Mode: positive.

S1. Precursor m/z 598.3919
Minor, 0-10%: 342.309 104.107 [C5H14NO+] 261.037 267.271 [C18H35O+] 98.984 173.022 | Moderate, 10-40%: 155.010 [C3H8O5P+] | Major, 40-100%: 341.307 184.074
-> A weak lead: LPC 24:5, C32H56NO7P, [M+H]+. A better scan would help confirm this. Retention time: 427 s.

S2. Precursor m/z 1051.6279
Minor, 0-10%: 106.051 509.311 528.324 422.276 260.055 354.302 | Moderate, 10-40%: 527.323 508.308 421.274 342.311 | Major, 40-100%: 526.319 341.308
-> Ion formula C48H97N2O18P2+; adduct and structure open. Some main peaks are unassigned, so the spectrum may be mixed. Retention time: 429 s.

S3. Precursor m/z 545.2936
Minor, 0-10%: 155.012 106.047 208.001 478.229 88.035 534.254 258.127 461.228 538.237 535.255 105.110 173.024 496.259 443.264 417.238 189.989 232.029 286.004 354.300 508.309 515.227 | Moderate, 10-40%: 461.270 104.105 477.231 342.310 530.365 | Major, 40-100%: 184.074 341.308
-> Neutral losses: C5H8 to 477.231. Small ions: 104.105 C5H14NO+. Commonly read as 104.105 (choline), though other structures fit. Formula: undetermined. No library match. Retention time: 431 s.

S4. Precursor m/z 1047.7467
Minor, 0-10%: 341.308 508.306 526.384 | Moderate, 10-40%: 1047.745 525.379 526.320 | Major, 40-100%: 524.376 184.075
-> Ion formula probably C52H109N2O14P2+. A better scan would help confirm this. Some main peaks are unassigned, so the spectrum may be mixed. Retention time: 435 s.

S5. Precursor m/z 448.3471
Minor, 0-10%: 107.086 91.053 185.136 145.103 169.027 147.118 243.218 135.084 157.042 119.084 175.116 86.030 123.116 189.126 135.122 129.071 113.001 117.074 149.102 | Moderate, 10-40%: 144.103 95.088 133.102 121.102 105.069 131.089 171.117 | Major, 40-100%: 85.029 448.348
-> Small ions: 144.103 C7H14NO2+, 121.102 C9H13+, 107.086 C8H11+, 85.029 C4H5O2+. Tentative formulas, best first: C24H50NO4S+, score 0.30; C27H46NO4+, score 0.09. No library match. Retention time: 436 s.

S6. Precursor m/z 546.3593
Minor, 0-10%: 104.109 [C5H14NO+] 478.233 495.239 308.950 240.105 228.980 86.097 [C5H12N+] 342.315 534.265 185.056 [C5H14O5P+] 546.356 [C28H53NO7P+ (precursor)] 185.080 535.287 488.288 444.256 443.252 136.932 172.953 506.361 381.296 | Moderate, 10-40%: 477.235 487.287 [C25H44O7P+ loss of C3H9N] 461.272 459.214 207.998 [C5H7NO6P+] | Major, 40-100%: 184.074 146.983 [C4H4O4P+] 341.309
-> Ion formula probably C28H53NO7P+. Likely class: Glycerophospholipids. Retention time: 437 s.

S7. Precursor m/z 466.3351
Minor, 0-10%: 104.110 98.984 [H4O4P+] 310.315 338.278 [C17H41NO3P+] 280.305 243.097 [C8H20O6P+] 229.944 212.951 104.067 174.928 228.983 408.328 97.064 204.978 392.293 451.224 | Moderate, 10-40%: 184.076 295.324 312.332 296.333 [C20H42N+] 292.301 [C20H38N+] | Major, 40-100%: 294.317 [C20H40N+]
-> A weak lead: LPE O-18:1, C23H48NO6P, [M+H]+. A better scan would help confirm this. Retention time: 439 s.

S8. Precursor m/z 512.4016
Minor, 0-10%: 294.307 105.115 199.041 314.305 [C19H40NO2+] 243.058 256.234 310.317 312.219 [C17H30NO4+] 98.095 [C6H12N+] 104.110 492.814 512.400 122.001 246.994 | Moderate, 10-40%: 123.119 [C9H15+] 184.074 [C12H10NO+] 338.315 292.305 155.011 98.985 293.310 88.039 [C3H6NO2+] 341.308 [C21H41O3+] 313.293 | Major, 40-100%: 312.295 102.091 [C5H12NO+] 255.234 [C16H31O2+]
-> Ion formula probably C29H54NO6+. A better scan would help confirm this. Retention time: 448 s.
Candidates for C29H53NO6 [M+H]+, with the chance of each: 0.11 CCCCCCCCCCCCCC(=O)OCCN1C(C)(C)CC(OC(=O)CCC(=O)O)CC1(C)C (in silico) | 0.89 something else

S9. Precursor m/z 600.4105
Minor, 0-10%: 600.413 185.076 342.313 155.012 125.001 | Moderate, 10-40%: 104.108 [C5H14NO+] 341.309 | Major, 40-100%: 184.076 [C12H10NO+]
-> A weak lead: LPC 24:4, C32H58NO7P, [M+H]+. Retention time: 449 s.

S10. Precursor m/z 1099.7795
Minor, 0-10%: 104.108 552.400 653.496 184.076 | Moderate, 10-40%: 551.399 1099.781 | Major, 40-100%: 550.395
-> Ion formula probably C56H113N2O14P2+. This ion alone may not settle the call. Some main peaks are unassigned, so the spectrum may be mixed. Retention time: 449 s.

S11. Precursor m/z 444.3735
Minor, 0-10%: 162.116 367.292 105.072 136.080 109.106 311.199 157.043 93.067 121.105 149.133 [C11H17+] 254.252 86.033 157.029 103.028 167.145 [C11H19O+] 135.127 111.119 237.119 | Moderate, 10-40%: 144.104 145.049 [C6H9O4+] | Major, 40-100%: 85.028 [C4H5O2+] 444.373
-> Ion formula probably C25H50NO5+. Likely class: Fatty Acyls. A better scan would help confirm this. Retention time: 449 s.

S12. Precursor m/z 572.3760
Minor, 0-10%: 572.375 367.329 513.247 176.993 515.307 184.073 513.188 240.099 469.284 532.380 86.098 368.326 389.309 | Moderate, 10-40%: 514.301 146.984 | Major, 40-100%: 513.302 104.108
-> Ion formula C28H56NNaO7P+; adduct and structure open. A better scan would help confirm this. Some main peaks are unassigned, so the spectrum may be mixed. Retention time: 449 s.

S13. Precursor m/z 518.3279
Minor, 0-10%: 146.988 184.046 327.156 [C13H28O7P+] 326.166 86.097 [C5H12N+] 125.005 314.280 312.204 258.116 245.034 [C13H10O3P+] 121.105 361.811 97.105 189.011 309.158 186.086 340.296 111.118 [C8H15+] 215.016 163.135 151.017 183.014 233.010 180.081 | Moderate, 10-40%: 104.108 [C5H14NO+] 459.252 [C23H40O7P+ loss of C3H9N] 313.285 [C23H37+] | Major, 40-100%: 184.076 [C12H10NO+]
-> A weak lead: LPC 18:3, C26H48NO7P, [M+H]+. Retention time: 455 s.

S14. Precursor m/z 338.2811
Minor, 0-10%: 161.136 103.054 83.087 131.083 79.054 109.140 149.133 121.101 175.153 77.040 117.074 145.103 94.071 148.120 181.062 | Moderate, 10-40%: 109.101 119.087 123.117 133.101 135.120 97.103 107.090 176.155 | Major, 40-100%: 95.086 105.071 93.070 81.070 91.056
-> Small ions: 149.133 C11H17+, 95.086 C7H11+, 93.070 C7H9+, 83.087 C6H11+. Tentative formulas, best first: C19H36N3O2+, score 0.26; C24H36N+, score 0.11. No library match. Retention time: 463 s.

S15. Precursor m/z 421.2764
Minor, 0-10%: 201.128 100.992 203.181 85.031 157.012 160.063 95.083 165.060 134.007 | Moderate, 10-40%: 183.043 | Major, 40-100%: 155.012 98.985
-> Ion formula probably C21H42O6P+. Retention time: 468 s.

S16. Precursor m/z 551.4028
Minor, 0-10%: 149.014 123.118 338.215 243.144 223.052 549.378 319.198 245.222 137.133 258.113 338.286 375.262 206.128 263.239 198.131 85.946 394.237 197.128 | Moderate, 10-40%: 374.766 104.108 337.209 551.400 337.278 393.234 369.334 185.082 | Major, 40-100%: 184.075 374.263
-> Small ions: 123.118 C9H15+, 104.108 C5H14NO+. Commonly read as 104.108 (choline), though other structures fit. Formula: undetermined. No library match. Retention time: 469 s.

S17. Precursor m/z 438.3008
Minor, 0-10%: 364.262 [C18H39NO4P+ loss of C3H6O2] 184.046 85.028 [C4H5O2+] 98.095 [C6H12N+] 97.103 [C7H13+] 154.055 135.122 285.298 365.336 80.974 [H2O3P+] 165.085 137.136 335.191 97.065 [C6H9O+] | Moderate, 10-40%: 284.291 [C18H38NO+] 127.016 95.088 267.285 314.271 [C18H36NO3+] | Major, 40-100%: 98.985 [H4O4P+] 266.288 155.010 [C3H8O5P+] 313.272 [C19H37O3+] 183.045
-> Likely formula C21H44NO6P ([M+H]+, ion C21H45NO6P+). Likely class: Glycerophospholipids. Retention time: 473 s.

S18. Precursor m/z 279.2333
Minor, 0-10%: 96.089 131.089 123.116 [C9H15+] 133.101 [C10H13+] 119.079 115.056 [C9H7+] 121.101 [C9H13+] 77.040 [C6H5+] 145.098 111.084 107.053 178.080 82.075 91.034 94.072 108.096 149.025 161.130 99.080 116.062 | Moderate, 10-40%: 105.071 [C8H9+] 93.069 [C7H9+] 107.085 [C8H11+] | Major, 40-100%: 95.086 [C7H11+] 109.102 [C8H13+] 81.070 [C6H9+] 79.055 [C6H7+] 91.056 [C7H7+]
-> Likely the lipid FA 18:3 (C18H30O2, [M+H]+). Retention time: 474 s.

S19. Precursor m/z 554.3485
Minor, 0-10%: 95.087 123.118 [C9H15+] 119.086 [C9H11+] 161.136 313.315 109.099 [C8H13+] 97.100 [C7H13+] 104.105 [C5H14NO+] 88.035 383.333 449.318 156.011 | Moderate, 10-40%: 370.338 98.984 [H4O4P+] 155.012 382.331 [C23H44NO3+] 184.075 173.020 [C3H10O6P+] | Major, 40-100%: 369.336 [C23H45O3+]
-> Likely the lipid LPS 20:0 (C26H52NO9P, [M+H]+). Retention time: 477 s.

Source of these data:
Organism or sample type: Mus musculus
MS platform: maXis
Run details: health: healthy; background: antibiotic treated (ampicillin, vancomycin, neomycin, metronidazole); method: C18 reverse phase, ESI positive, maXis Impact HD; material: stomach; treatment: gavage of phenylalanocholic, leucocholic and tyrosocholic acid mix; extract: methanol-water (7:3)
Title: Antibiotic Mice All Tissue
